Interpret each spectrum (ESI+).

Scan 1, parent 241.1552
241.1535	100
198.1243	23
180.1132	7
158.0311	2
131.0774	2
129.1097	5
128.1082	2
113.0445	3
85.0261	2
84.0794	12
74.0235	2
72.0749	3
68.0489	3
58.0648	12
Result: Tentative composition C12H21N2O3+. Estimated probability 0.78. Observed at 233 s.
Peak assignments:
  m/z 241.1535 C12H21N2O3+ precursor
  m/z 180.1132 C11H16O2+•
  m/z 74.0235 C2H4NO2+ (C10H17NO lost)
  m/z 68.0489 C4H6N+ (C8H15NO3 lost)
  m/z 58.0648 C3H8N+ (C9H13NO3 lost)

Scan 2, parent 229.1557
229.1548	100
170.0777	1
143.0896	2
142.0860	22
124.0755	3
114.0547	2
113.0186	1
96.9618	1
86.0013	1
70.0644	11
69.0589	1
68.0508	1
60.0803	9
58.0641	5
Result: Tentatively Tmap, CC(C(=O)N1CCCC1C(=O)[O-])[N+](C)(C)C (C11H21N2O3, [M]+). Estimated probability 0.70. Observed at 241 s.
Peak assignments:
  m/z 229.1548 C11H21N2O3+ precursor
  m/z 142.0860 C7H12NO2+ (C4H9NO lost)
  m/z 124.0755 C7H10NO+ (C4H11NO2 lost)
  m/z 114.0547 C5H8NO2+ (C6H13NO lost)
  m/z 70.0644 C4H8N+ (C7H13NO3 lost)
  m/z 60.0803 C3H10N+ (C8H11NO3 lost)
  m/z 58.0641 C3H8N+ (C8H13NO3 lost)
Candidates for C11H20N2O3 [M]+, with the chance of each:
  Tmap, CC(C(=O)N1CCCC1C(=O)[O-])[N+](C)(C)C, p=70%
  something else, p=30%

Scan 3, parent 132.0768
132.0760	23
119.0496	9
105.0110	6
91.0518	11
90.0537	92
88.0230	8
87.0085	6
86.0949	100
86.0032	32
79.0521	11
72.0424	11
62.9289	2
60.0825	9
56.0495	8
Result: Tentative composition C4H10N3O2+. The call may need more than this one scan. Much of the strong signal is not assigned to this ion. Observed at 243 s.

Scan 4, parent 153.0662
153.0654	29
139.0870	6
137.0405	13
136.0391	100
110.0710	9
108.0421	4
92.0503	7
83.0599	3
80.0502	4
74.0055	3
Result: Ion C7H9N2O2+, likely [M+H]+ of C7H8N2O2; structure open. A better scan would help confirm this. Estimated probability 0.91. Observed at 266 s.
Peak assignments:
  m/z 153.0654 C7H9N2O2+ precursor
  m/z 136.0391 C7H6NO2+ (NH3 lost)
  m/z 92.0503 C6H6N+ (CH3NO2 lost)
Candidates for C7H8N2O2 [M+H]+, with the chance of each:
  N1-Methyl-4-pyridone-3-carboxamide, Cn1ccc(=O)c(C(N)=O)c1, p=40%
  something else, p=60%

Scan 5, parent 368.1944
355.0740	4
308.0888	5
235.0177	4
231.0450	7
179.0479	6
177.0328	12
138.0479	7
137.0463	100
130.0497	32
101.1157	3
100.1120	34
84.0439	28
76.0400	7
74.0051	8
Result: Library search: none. No confident formula. Low-mass fragments fit 130.0497 C5H8NO3+, 100.1120 C6H14N+, 84.0439 C4H6NO+, 76.0400 C2H6NO2+. Observed at 271 s.

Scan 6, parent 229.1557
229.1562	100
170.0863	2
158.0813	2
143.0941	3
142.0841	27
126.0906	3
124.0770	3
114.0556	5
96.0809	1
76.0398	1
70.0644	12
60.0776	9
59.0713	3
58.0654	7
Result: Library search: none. No confident formula. Low-mass fragments fit 158.0813 C7H12NO3+, 114.0556 C5H8NO2+, 96.0809 C6H10N+, 76.0398 C2H6NO2+, 70.0644 C4H8N+, 58.0654 C3H8N+. Observed at 272 s.

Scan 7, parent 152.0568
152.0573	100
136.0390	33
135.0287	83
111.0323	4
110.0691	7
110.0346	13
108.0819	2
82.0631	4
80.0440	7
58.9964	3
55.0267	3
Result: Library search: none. No confident formula. Neutral losses: NH3 to 135.0287. Low-mass fragments fit 110.0346 C4H4N3O+. Observed at 304 s.

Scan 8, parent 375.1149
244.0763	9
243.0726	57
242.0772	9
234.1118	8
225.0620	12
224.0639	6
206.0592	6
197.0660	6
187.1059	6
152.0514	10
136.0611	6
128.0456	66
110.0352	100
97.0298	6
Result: Likely Nc1c(C(=O)NC(CC(=O)O)C(=O)O)ncn1C1OC(CO)C(O)C1O (C13H18N4O9, [M+H]+). Estimated probability 0.70. Observed at 305 s.
Peak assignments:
  m/z 243.0726 C8H11N4O5+ (*n1cnc(C(=O)NC(CC(=O)O)C(=O)O)c1N)
  m/z 242.0772 C9H12N3O5+ (*C(=O)c1ncn(C2OC(CO)C(O)C2O)c1N)
  m/z 225.0620 C8H9N4O4+ (C5H10O5 lost)
  m/z 136.0611 C4H10NO4+
  m/z 128.0456 C4H6N3O2+
  m/z 110.0352 C4H4N3O+
Candidates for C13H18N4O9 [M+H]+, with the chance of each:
  Nc1c(C(=O)NC(CC(=O)O)C(=O)O)ncn1C1OC(CO)C(O)C1O, p=70%
  something else, p=30%

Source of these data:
Sample origin: Homo sapiens
Mass spectrometer: 6545 Q-TOF LC/MS
Material: lung cancer cell lysate
Strain: A549
Project: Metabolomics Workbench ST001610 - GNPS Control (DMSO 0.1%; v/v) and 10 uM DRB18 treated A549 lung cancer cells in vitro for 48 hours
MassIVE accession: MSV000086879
